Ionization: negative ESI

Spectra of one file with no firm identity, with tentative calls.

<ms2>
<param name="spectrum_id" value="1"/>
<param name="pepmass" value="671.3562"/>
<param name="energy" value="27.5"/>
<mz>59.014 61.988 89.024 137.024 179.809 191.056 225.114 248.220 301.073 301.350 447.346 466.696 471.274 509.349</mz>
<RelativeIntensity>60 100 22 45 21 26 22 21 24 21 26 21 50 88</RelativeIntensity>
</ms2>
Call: Low-mass fragments fit 137.024 C7H5O3-, 89.024 C3H5O3-, 59.014 C2H3O2-. Commonly read as 137.024 (hydroxybenzoate), 89.024 (lactate), though other structures fit. No confident formula. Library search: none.

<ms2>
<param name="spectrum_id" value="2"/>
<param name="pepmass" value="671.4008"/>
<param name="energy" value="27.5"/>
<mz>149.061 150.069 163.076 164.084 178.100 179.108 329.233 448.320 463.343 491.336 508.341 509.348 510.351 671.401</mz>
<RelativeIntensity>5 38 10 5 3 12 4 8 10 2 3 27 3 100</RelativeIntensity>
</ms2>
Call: C35H59O12-; most likely C35H60O12 as [M-H]-. No structure assigned.
Peak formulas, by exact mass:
149.061 C9H9O2-
150.069 C9H10O2-•
163.076 C10H11O2-
164.084 C10H12O2-•
179.108 C11H15O2-
329.233 C18H33O5-
448.320 C27H44O5-•
463.343 C28H47O5-
509.348 C29H49O7-
671.401 precursor

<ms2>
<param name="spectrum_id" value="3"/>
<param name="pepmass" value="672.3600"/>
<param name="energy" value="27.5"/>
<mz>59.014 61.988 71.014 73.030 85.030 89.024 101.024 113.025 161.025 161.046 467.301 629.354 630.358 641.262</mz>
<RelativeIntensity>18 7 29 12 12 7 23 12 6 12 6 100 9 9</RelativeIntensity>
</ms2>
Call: Best ion formula, uncertain: C33H54NO13-.
Peak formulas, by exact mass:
59.014 C2H3O2-
71.014 C3H3O2-
73.030 C3H5O2-
85.030 C4H5O2-
89.024 C3H5O3-
101.024 C4H5O3-
113.025 C5H5O3-
161.025 C9H5O3-
161.046 C6H9O5-
467.301 C26H43O7-
629.354 C32H53O12- loss of HNCO
